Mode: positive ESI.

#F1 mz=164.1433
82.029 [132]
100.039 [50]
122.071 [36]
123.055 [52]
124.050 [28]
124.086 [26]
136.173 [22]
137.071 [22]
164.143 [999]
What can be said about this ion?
Best ion formula, uncertain: C11H18N+. This scan alone may not settle the call. RT = 701 s

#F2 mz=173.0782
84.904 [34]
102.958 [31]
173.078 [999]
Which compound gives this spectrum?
Reads as inorganic or metal-containing ion. This scan alone may not settle the call. RT = 700 s

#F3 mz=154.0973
112.050 [98] (C4H6N3O+)
113.071 [73] (C5H9N2O+)
113.963 [84]
126.066 [999] (C5H8N3O+)
154.097 [732] (C7H12N3O+ precursor)
What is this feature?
Ion C7H12N3O+, likely [M+H]+ of C7H11N3O; structure open. RT = 703 s.
Ranked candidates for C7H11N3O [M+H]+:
4-ethoxy-6-methylpyrimidin-2-amine, CCOc1cc(C)nc(N)n1: 0.12
other: 0.88

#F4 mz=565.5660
58.902 [52]
75.095 [49]
95.969 [55]
162.086 [67]
281.295 [281] (C18H37N2+)
282.278 [999] (C18H36NO+)
283.283 [65]
299.306 [259] (C18H39N2O+)
309.326 [373] (C20H41N2+)
310.309 [990]
311.316 [81]
327.336 [209] (C20H43N2O+)
520.772 [69]
Which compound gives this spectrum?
Likely N-[2-(hexadecanoylamino)ethyl]octadecanamide, CCCCCCCCCCCCCCCCCC(=O)NCCNC(=O)CCCCCCCCCCCCCCC or a close isomer (C36H72N2O2, [M+H]+). Likely class: Fatty Acyls. RT = 703 s.
Ranked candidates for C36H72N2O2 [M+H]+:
N-[2-(hexadecanoylamino)ethyl]octadecanamide, CCCCCCCCCCCCCCCCCC(=O)NCCNC(=O)CCCCCCCCCCCCCCC: 0.73
other: 0.27

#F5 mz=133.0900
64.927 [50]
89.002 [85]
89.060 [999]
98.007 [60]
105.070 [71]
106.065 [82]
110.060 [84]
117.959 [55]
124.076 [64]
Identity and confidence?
Low-mass fragments fit 106.065 C7H8N+, 105.070 C8H9+. RT = 703 s

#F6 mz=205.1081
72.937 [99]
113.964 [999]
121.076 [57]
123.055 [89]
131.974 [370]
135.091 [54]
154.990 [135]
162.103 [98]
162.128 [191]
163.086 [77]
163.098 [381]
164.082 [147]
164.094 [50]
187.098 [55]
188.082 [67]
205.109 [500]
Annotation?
Composition C10H13N4O+; not identified further. This ion alone may not settle the call. Some main peaks are unassigned, so the spectrum may be mixed. RT = 704 s

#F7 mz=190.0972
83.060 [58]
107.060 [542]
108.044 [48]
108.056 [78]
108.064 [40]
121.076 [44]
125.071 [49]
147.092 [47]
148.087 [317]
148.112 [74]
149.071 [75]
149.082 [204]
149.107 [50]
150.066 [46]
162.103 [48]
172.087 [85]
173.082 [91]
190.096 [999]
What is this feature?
Neutral losses: H2O to 172.087, C2H2O to 148.087. Low-mass fragments fit 172.087 C10H10N3+, 162.103 C9H12N3+, 149.082 C7H9N4+, 148.087 C8H10N3+, 147.092 C9H11N2+, 121.076 C7H9N2+, 108.056 C5H6N3+, 108.044 C6H6NO+, 107.060 C6H7N2+, 83.060 C4H7N2+. RT = 705 s

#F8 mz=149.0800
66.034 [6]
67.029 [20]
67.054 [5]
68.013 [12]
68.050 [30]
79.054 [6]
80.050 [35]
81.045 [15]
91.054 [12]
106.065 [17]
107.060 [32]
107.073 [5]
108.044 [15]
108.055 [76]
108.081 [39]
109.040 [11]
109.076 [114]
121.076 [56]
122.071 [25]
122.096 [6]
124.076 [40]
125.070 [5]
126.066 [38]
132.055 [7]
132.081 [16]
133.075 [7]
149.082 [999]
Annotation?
Low-mass fragments fit 122.071 C6H8N3+, 106.065 C7H8N+, 81.045 C4H5N2+, 80.050 C5H6N+, 68.050 C4H6N+, 67.029 C3H3N2+, 66.034 C4H4N+. RT = 704 s

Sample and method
Species: Rattus norvegicus
MS platform: Q Exactive
Study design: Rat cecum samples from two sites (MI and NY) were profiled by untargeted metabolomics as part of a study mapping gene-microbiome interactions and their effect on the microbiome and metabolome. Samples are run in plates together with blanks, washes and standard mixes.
Extract: 50% MeOH
Setting: site MI
Method: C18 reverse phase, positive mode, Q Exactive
Material: cecum
Study: CMI - SEED - Cecum Metabolomics
MassIVE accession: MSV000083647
